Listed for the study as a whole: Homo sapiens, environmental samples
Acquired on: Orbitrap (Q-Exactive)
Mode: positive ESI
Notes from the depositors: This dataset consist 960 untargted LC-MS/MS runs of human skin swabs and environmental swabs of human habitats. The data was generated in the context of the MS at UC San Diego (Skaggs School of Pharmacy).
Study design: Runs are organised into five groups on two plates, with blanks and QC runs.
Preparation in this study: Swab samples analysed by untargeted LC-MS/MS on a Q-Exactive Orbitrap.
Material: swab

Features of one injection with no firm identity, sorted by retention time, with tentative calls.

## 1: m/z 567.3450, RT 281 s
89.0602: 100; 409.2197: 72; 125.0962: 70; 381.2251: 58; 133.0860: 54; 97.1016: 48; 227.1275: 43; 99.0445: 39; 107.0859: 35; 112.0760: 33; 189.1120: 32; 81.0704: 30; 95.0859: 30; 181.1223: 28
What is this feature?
Fragments with one fitting formula: 133.0860 C6H13O3+, 125.0962 C8H13O+, 112.0760 C6H10NO+, 107.0859 C8H11+, 99.0445 C5H7O2+, 97.1016 C7H13+, 95.0859 C7H11+, 89.0602 C4H9O2+, 81.0704 C6H9+. Commonly read as 133.0860 (polyethylene glycol unit), 89.0602 (polyethylene glycol unit), though other structures fit. No formula scored well. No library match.

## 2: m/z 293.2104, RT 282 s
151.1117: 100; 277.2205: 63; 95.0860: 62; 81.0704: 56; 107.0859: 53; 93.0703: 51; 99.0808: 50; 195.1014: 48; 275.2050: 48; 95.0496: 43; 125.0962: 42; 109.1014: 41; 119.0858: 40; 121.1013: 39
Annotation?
Fragments with one fitting formula: 125.0962 C8H13O+, 121.1013 C9H13+, 119.0858 C9H11+, 109.1014 C8H13+, 107.0859 C8H11+, 99.0808 C6H11O+, 95.0860 C7H11+, 95.0496 C6H7O+, 93.0703 C7H9+, 81.0704 C6H9+. No formula scored well. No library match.

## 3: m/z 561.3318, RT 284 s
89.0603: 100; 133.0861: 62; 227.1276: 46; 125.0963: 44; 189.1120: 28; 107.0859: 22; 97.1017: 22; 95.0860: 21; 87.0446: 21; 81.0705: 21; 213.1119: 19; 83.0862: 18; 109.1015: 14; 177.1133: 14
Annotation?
Fragments with one fitting formula: 133.0861 C6H13O3+, 125.0963 C8H13O+, 109.1015 C8H13+, 107.0859 C8H11+, 97.1017 C7H13+, 95.0860 C7H11+, 89.0603 C4H9O2+, 87.0446 C4H7O2+, 83.0862 C6H11+, 81.0705 C6H9+. Commonly read as 133.0861 (polyethylene glycol unit), 89.0603 (polyethylene glycol unit), though other structures fit. No formula scored well. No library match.

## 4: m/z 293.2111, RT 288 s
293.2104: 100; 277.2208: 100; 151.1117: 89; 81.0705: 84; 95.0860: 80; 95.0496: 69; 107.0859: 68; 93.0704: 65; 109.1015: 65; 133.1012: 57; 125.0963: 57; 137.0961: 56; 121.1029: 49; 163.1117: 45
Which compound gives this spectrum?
Composition C18H29O3+; not identified further. Estimated probability 1.00.
Peak assignments: 293.2104: C18H29O3+ (precursor); 163.1117: C11H15O+; 151.1117: C10H15O+; 137.0961: C9H13O+; 133.1012: C10H13+; 125.0963: C8H13O+; 109.1015: C8H13+; 107.0859: C8H11+; 95.0860: C7H11+; 95.0496: C6H7O+; 93.0704: C7H9+; 81.0705: C6H9+

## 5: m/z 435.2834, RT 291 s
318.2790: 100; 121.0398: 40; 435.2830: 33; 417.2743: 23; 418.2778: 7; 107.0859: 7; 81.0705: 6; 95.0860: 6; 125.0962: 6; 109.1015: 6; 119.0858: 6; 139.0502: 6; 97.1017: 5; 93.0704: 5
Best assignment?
Losses from the precursor: H2O to 417.2743. Fragments with one fitting formula: 139.0502 C6H7N2O2+, 125.0962 C8H13O+, 119.0858 C9H11+, 109.1015 C8H13+, 107.0859 C8H11+, 97.1017 C7H13+, 95.0860 C7H11+, 93.0704 C7H9+, 81.0705 C6H9+. Candidate ion formulas, none certain: C24H39N2O5+ (95% of fragment height). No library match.

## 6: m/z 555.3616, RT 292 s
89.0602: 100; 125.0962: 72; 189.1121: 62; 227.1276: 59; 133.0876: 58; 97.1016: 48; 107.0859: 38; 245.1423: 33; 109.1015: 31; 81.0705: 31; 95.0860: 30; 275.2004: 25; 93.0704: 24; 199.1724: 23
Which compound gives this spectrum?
Fragments with one fitting formula: 125.0962 C8H13O+, 109.1015 C8H13+, 107.0859 C8H11+, 97.1016 C7H13+, 95.0860 C7H11+, 93.0704 C7H9+, 89.0602 C4H9O2+, 81.0705 C6H9+. Commonly read as 89.0602 (polyethylene glycol unit), though other structures fit. No formula scored well. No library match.

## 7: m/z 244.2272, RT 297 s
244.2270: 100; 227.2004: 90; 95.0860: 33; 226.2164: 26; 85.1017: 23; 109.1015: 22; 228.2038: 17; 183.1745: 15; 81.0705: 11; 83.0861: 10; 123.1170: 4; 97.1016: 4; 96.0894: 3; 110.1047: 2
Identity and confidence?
Tentatively N-lauroylethanolamine, CCCCCCCCCCCC(=O)NCCO or a related isomer (C14H29NO2, [M+H]+). Likely class: Organonitrogen compounds. Estimated probability 0.52.
Chance of each structure for C14H29NO2 [M+H]+: 52% N-lauroylethanolamine, CCCCCCCCCCCC(=O)NCCO; 11% N-(3-hydroxypropyl)undecanamide, CCCCCCCCCCC(=O)NCCCO; 5% 2-aminoethyl dodecanoate, CCCCCCCCCCCC(=O)OCCN; 32% none of these
Peak assignments: 244.2270: C14H30NO2+ (precursor); 227.2004: C14H27O2+ (loss of NH3); 226.2164: C14H28NO+ (loss of H2O); 183.1745: C12H23O+ (loss of C2H7NO); 123.1170: C9H15+; 109.1015: C8H13+; 97.1016: C7H13+; 95.0860: C7H11+; 85.1017: C6H13+; 83.0861: C6H11+; 81.0705: C6H9+

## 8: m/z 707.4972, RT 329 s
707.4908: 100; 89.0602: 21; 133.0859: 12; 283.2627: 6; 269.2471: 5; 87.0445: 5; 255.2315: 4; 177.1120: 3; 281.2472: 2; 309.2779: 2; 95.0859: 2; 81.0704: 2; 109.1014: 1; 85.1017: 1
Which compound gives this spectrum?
Fragments with one fitting formula: 109.1014 C8H13+, 95.0859 C7H11+, 89.0602 C4H9O2+, 87.0445 C4H7O2+, 85.1017 C6H13+, 81.0704 C6H9+. Commonly read as 89.0602 (polyethylene glycol unit), though other structures fit. Candidate ion formulas, none certain: C36H72N2O9P+ (100% of fragment height); C37H71O12+ (100% of fragment height). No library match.

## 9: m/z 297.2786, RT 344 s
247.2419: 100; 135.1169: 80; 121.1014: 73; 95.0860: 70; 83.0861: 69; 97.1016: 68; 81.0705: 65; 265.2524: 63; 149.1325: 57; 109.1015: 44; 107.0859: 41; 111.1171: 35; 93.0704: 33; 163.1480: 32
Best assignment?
Ion C19H37O2+, likely [M+H]+ of C19H36O2; structure open. Estimated probability 0.84.
Peak assignments: 265.2524: C18H33O+ (loss of CH4O); 247.2419: C18H31+ (loss of CH6O2); 163.1480: C12H19+; 149.1325: C11H17+; 135.1169: C10H15+; 121.1014: C9H13+; 111.1171: C8H15+; 109.1015: C8H13+; 107.0859: C8H11+; 97.1016: C7H13+; 95.0860: C7H11+; 93.0704: C7H9+; 83.0861: C6H11+; 81.0705: C6H9+

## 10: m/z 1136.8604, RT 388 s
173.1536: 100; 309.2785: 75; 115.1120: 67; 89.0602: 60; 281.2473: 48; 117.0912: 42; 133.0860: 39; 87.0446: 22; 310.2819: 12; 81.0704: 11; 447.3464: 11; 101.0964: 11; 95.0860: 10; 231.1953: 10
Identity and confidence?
Fragments with one fitting formula: 133.0860 C6H13O3+, 117.0912 C6H13O2+, 115.1120 C7H15O+, 101.0964 C6H13O+, 95.0860 C7H11+, 89.0602 C4H9O2+, 87.0446 C4H7O2+, 81.0704 C6H9+. Commonly read as 133.0860 (polyethylene glycol unit), 89.0602 (polyethylene glycol unit), though other structures fit. No formula scored well. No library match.

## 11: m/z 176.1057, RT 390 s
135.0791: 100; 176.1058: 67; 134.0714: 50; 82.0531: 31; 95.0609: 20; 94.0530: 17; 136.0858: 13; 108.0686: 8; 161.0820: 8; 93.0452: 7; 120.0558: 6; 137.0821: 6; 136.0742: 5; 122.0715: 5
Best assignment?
Fragments with one fitting formula: 134.0714 C7H8N3+. No formula scored well. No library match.

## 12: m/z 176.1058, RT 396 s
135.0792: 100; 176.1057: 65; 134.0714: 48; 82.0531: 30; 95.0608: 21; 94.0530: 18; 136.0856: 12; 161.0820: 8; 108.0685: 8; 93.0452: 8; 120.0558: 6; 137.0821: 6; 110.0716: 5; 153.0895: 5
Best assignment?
Fragments with one fitting formula: 134.0714 C7H8N3+. No formula scored well. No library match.

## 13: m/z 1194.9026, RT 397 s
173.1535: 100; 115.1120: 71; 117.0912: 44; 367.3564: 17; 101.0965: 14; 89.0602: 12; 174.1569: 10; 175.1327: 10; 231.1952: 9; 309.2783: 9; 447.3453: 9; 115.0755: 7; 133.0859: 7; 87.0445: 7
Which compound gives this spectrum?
Fragments with one fitting formula: 117.0912 C6H13O2+, 115.1120 C7H15O+, 115.0755 C6H11O2+, 101.0965 C6H13O+, 89.0602 C4H9O2+, 87.0445 C4H7O2+. No formula scored well. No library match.

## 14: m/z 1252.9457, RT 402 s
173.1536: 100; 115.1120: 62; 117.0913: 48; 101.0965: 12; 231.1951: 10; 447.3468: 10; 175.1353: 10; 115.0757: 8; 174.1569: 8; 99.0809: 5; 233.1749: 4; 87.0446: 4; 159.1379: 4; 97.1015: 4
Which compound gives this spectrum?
Fragments with one fitting formula: 117.0913 C6H13O2+, 115.1120 C7H15O+, 115.0757 C6H11O2+, 101.0965 C6H13O+, 99.0809 C6H11O+. No formula scored well. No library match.

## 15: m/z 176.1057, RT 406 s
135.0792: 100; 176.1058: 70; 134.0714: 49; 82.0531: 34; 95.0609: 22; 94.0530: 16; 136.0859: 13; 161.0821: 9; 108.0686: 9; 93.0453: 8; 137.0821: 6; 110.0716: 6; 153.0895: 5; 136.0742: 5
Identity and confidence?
Fragments with one fitting formula: 134.0714 C7H8N3+. No formula scored well. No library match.

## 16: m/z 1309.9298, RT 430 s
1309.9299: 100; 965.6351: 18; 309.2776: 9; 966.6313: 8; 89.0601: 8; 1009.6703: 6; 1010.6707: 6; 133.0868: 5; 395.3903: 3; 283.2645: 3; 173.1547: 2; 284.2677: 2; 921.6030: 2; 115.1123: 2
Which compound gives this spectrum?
Fragments with one fitting formula: 133.0868 C6H13O3+, 115.1123 C7H15O+, 89.0601 C4H9O2+. Commonly read as 133.0868 (polyethylene glycol unit), 89.0601 (polyethylene glycol unit), though other structures fit. No formula scored well. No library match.

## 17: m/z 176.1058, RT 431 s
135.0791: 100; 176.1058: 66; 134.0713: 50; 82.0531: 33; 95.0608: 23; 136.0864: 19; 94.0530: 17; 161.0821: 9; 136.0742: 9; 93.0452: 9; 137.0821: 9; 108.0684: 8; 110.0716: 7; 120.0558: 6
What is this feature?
Fragments with one fitting formula: 136.0864 C7H10N3+, 134.0713 C7H8N3+. No formula scored well. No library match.

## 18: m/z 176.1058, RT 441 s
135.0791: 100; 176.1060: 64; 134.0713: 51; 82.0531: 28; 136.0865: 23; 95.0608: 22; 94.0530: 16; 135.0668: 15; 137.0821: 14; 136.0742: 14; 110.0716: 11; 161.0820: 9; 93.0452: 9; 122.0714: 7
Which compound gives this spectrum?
Fragments with one fitting formula: 136.0865 C7H10N3+, 134.0713 C7H8N3+, 122.0714 C6H8N3+. No formula scored well. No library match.

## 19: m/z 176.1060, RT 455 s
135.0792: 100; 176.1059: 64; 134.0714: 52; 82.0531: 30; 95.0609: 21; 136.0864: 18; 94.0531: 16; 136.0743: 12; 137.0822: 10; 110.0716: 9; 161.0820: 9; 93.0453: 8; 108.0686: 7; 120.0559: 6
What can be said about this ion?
Tentative composition C11H14NO+. A better scan would help confirm this.

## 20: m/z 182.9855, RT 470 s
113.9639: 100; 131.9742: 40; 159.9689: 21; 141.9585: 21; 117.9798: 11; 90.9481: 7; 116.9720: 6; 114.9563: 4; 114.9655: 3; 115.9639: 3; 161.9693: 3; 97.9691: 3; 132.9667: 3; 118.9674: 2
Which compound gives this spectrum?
Reads as inorganic or metal-containing ion. Estimated probability 0.80.

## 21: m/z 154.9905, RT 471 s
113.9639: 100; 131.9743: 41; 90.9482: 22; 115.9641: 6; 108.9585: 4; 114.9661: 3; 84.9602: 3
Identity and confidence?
Reads as inorganic or metal-containing ion. Estimated probability 0.80.

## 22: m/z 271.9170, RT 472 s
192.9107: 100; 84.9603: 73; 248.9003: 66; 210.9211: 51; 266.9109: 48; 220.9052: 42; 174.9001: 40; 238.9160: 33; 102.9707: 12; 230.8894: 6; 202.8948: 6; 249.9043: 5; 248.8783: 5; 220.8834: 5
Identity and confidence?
Reads as inorganic or metal-containing ion. Estimated probability 0.80.

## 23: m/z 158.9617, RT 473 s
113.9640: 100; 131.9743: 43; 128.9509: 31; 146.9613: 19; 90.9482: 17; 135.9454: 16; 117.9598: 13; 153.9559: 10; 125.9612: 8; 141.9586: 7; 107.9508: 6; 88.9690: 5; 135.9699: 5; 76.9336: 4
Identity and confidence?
Reads as inorganic or metal-containing ion. Estimated probability 0.80.

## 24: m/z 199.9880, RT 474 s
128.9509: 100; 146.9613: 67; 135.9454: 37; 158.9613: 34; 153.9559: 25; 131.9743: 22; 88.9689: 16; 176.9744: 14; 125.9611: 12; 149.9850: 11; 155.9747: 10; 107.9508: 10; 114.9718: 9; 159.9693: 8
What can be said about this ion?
Reads as inorganic or metal-containing ion. Estimated probability 0.80.

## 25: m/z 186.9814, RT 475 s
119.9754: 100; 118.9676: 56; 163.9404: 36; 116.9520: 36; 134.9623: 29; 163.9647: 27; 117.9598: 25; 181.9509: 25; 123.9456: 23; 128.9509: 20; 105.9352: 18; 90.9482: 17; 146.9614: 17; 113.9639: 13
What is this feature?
Reads as inorganic or metal-containing ion. Estimated probability 0.80.

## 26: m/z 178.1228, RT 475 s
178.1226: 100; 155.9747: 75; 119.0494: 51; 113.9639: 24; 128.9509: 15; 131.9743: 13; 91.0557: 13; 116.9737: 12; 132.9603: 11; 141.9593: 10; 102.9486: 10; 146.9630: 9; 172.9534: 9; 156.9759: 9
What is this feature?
Tentative composition C11H16NO+.

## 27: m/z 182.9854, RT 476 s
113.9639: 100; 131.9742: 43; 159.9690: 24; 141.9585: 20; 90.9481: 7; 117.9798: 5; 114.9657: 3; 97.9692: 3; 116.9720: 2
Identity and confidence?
Reads as inorganic or metal-containing ion. Estimated probability 0.80.

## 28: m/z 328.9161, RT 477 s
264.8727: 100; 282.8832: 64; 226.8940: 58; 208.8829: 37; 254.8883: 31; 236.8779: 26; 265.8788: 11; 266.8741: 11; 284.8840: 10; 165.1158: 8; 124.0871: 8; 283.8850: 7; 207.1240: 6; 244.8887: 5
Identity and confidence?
Reads as inorganic or metal-containing ion. Estimated probability 0.80.

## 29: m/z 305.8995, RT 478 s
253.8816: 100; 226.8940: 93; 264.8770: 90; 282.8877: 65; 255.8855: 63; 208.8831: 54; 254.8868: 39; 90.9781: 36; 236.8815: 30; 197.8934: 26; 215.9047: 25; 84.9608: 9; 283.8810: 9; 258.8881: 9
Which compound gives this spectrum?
Reads as inorganic or metal-containing ion. Estimated probability 0.80.
